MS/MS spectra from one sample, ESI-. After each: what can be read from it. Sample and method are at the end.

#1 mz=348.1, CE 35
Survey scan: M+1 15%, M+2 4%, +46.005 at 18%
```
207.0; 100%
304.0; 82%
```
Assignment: Tentatively Ampicillin, CC1(C)SC2C(NC(=O)C(N)c3ccccc3)C(=O)N2C1C(=O)O or a related isomer (C16H19N3O4S, [M-H]-). This scan alone may not settle the call. Estimated probability 0.56. RT 25.4 min.
Chance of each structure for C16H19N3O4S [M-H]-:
  Ampicillin, CC1(C)SC2C(NC(=O)C(N)c3ccccc3)C(=O)N2C1C(=O)O: 56%
  CC1(C)SC2CN(NC(=O)Cc3ccccc3)C(=O)N2C1C(=O)O: 6%
  Penicillin T, CC1(C)SC2C(NC(=O)Cc3ccc(N)cc3)C(=O)N2C1C(=O)O: 6%
  cephradine, CC1=C(C(=O)O)N2C(=O)C(NC(=O)C(N)C3=CCC=CC3)C2SC1: 4%
  not listed: 28%

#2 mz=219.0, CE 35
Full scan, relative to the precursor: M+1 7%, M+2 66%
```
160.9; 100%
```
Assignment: Best ion formula, uncertain: C8H5Cl2O3-. RT 25.4 min.

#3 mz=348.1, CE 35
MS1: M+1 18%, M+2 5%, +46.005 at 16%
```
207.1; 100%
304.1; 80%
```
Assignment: Tentatively Ampicillin, CC1(C)SC2C(NC(=O)C(N)c3ccccc3)C(=O)N2C1C(=O)O or a related isomer (C16H19N3O4S, [M-H]-). This scan alone may not settle the call. Estimated probability 0.56. RT 25.5 min.
Chance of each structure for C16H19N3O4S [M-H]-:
  Ampicillin, CC1(C)SC2C(NC(=O)C(N)c3ccccc3)C(=O)N2C1C(=O)O: 56%
  CC1(C)SC2CN(NC(=O)Cc3ccccc3)C(=O)N2C1C(=O)O: 6%
  Penicillin T, CC1(C)SC2C(NC(=O)Cc3ccc(N)cc3)C(=O)N2C1C(=O)O: 6%
  cephradine, CC1=C(C(=O)O)N2C(=O)C(NC(=O)C(N)C3=CCC=CC3)C2SC1: 4%
  not listed: 28%

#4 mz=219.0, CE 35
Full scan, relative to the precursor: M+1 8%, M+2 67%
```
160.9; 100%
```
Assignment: Tentatively 2,4-Dichlorophenoxyacetic acid, O=C(O)COc1ccc(Cl)cc1Cl (C8H6Cl2O3, [M-H]-). RT 25.5 min.

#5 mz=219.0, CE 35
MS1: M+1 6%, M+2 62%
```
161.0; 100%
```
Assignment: Best ion formula, uncertain: C8H5Cl2O3-. RT 25.5 min.

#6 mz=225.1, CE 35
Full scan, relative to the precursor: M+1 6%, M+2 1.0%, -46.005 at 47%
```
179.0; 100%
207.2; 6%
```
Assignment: Best ion formula, uncertain: C7H13O8-. This scan alone may not settle the call. RT 25.5 min.

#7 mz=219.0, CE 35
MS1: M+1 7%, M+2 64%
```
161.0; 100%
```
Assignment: Best ion formula, uncertain: C8H5Cl2O3-. RT 25.5 min.

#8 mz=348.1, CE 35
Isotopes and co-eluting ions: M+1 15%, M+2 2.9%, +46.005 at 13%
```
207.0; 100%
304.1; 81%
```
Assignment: Best ion formula, uncertain: C16H18N3O4S-. This scan alone may not settle the call. RT 25.6 min.

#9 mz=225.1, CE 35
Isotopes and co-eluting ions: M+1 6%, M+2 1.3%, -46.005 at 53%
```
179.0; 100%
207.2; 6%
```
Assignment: Best ion formula, uncertain: C7H13O8-. This scan alone may not settle the call. RT 25.6 min.

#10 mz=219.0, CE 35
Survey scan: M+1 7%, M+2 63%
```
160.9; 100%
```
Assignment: Best ion formula, uncertain: C8H5Cl2O3-. RT 25.6 min.

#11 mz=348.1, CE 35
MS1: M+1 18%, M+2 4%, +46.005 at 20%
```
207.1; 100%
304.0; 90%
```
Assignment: Tentatively Ampicillin, CC1(C)SC2C(NC(=O)C(N)c3ccccc3)C(=O)N2C1C(=O)O or a related isomer (C16H19N3O4S, [M-H]-). This scan alone may not settle the call. Estimated probability 0.68. RT 25.6 min.
Chance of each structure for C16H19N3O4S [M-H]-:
  Ampicillin, CC1(C)SC2C(NC(=O)C(N)c3ccccc3)C(=O)N2C1C(=O)O: 68%
  Penicillin T, CC1(C)SC2C(NC(=O)Cc3ccc(N)cc3)C(=O)N2C1C(=O)O: 3%
  not listed: 29%

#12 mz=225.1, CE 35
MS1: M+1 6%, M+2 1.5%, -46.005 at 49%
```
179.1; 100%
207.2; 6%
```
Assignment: Best ion formula, uncertain: C7H13O8-. This scan alone may not settle the call. RT 25.6 min.

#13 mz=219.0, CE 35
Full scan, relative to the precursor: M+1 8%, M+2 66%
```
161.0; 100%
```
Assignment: The ion is C8H5Cl2O3-. RT 25.6 min.

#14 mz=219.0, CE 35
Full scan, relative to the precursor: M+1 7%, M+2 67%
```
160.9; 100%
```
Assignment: The ion is C8H5Cl2O3-. This scan alone may not settle the call. RT 25.6 min.

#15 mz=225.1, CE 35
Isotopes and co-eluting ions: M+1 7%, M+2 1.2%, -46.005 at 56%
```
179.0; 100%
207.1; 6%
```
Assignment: Best ion formula, uncertain: C7H13O8-. This scan alone may not settle the call. RT 25.6 min.

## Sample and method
Listed for the study as a whole: Jatropha curcas, blank sample
Mass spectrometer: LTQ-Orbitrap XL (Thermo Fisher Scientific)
This injection: tissue: fruit; organism: Jatropha curcas; isolate: KDRI2022_SE15_JC0001
Project: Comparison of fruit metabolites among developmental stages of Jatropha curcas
